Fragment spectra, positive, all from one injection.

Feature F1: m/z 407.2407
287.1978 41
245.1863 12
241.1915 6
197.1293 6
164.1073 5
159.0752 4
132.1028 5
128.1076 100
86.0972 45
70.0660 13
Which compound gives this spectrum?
Losses from the precursor: C6H10O5 to 245.1863. Candidate ion formulas, none certain: C18H35N2O8+ (score 0.55, explains 83%). If C18H35N2O8+: main product ions: 287.1978 C14H27N2O4+, 245.1863 C12H25N2O3+, 241.1915 C13H25N2O2+, 197.1293 C10H17N2O2+, 164.1073 C10H14NO+, 132.1028 C6H14NO2+, 128.1076 C7H14NO+, 86.0972 C5H12N+, 70.0660 C4H8N+. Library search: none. It comes off at 305 s.

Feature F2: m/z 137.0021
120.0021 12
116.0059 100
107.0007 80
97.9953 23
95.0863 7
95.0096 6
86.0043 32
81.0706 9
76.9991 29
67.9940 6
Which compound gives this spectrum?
No formula scored well. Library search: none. It comes off at 323 s.

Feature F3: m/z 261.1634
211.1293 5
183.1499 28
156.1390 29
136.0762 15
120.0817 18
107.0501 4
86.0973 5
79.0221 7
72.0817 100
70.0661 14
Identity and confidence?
Tentative composition C15H21N2O2+. Estimated probability 0.59. It comes off at 352 s.
Peak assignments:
- m/z 156.1390 C9H18NO+
- m/z 136.0762 C8H10NO+
- m/z 120.0817 C8H10N+
- m/z 107.0501 C7H7O+
- m/z 86.0973 C5H12N+
- m/z 72.0817 C4H10N+
- m/z 70.0661 C4H8N+

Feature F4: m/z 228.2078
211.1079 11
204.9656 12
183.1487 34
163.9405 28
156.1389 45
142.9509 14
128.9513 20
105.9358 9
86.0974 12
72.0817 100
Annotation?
Composition C12H26N3O+; not identified further. A better scan would help confirm this. Estimated probability 0.94. It comes off at 361 s.
Peak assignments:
- m/z 156.1389 C9H18NO+ (C3H8N2 lost)
- m/z 86.0974 C5H12N+
- m/z 72.0817 C4H10N+

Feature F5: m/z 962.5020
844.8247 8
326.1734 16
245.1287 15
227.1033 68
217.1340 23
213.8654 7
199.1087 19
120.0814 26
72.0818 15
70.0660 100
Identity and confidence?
Likely formula C48H67N9O12 ([M+H]+, ion C48H68N9O12+). Estimated probability 0.89. It comes off at 381 s.
Candidates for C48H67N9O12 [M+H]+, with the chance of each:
- CC(NC(=O)C(N)C(C)C)C(=O)N1CCCC1C(=O)NC(Cc1ccccc1)C(=O)N1CCCC1C(=O)NC(CCC(=O)O)C(=O)NC(C(=O)NC(Cc1ccccc1)C(=O)NCC(=O)O)C(C)C (in silico) 0.10
- something else 0.90
Peak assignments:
- m/z 245.1287 C14H17N2O2+
- m/z 227.1033 C10H15N2O4+
- m/z 217.1340 C13H17N2O+
- m/z 199.1087 C9H15N2O3+
- m/z 120.0814 C8H10N+
- m/z 72.0818 C4H10N+
- m/z 70.0660 C4H8N+

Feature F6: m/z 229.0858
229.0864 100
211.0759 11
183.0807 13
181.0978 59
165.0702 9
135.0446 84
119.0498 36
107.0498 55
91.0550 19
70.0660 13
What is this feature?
Losses from the precursor: H2O to 211.0759, CH2O2 to 183.0807, CH2O2 + H2O to 165.0702. By mass alone: 107.0498 C7H7O+, 91.0550 C7H7+. Possible markers: 91.0550 (benzyl or tropylium). No formula scored well. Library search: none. It comes off at 406 s.

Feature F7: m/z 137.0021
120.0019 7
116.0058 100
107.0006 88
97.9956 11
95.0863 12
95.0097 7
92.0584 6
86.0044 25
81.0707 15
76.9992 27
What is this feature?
No formula scored well. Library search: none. It comes off at 426 s.

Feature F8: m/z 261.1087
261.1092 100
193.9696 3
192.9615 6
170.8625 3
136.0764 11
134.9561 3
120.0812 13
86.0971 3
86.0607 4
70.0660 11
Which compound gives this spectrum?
By mass alone: 86.0971 C5H12N+, 86.0607 C4H8NO+. Possible markers: 86.0971 (leucine or isoleucine immonium). No formula scored well. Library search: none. It comes off at 470 s.

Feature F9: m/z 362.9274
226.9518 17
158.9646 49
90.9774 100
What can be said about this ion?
Reads as inorganic or metal-containing ion. Estimated probability 0.80. It comes off at 704 s.

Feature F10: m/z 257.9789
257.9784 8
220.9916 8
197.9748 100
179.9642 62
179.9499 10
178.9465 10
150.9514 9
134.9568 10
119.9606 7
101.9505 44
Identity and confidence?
Reads as inorganic or metal-containing ion. Estimated probability 0.80. It comes off at 864 s.

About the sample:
Mass spectrometer: Q Exactive
Preparation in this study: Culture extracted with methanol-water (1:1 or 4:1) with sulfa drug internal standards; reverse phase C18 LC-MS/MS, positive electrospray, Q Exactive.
Run details: time: 0 h; run type: medium control; method: C18 reverse phase, positive ESI, Q Exactive; treatment: chemical mixture added; extract: methanol-water 1:1
Dataset: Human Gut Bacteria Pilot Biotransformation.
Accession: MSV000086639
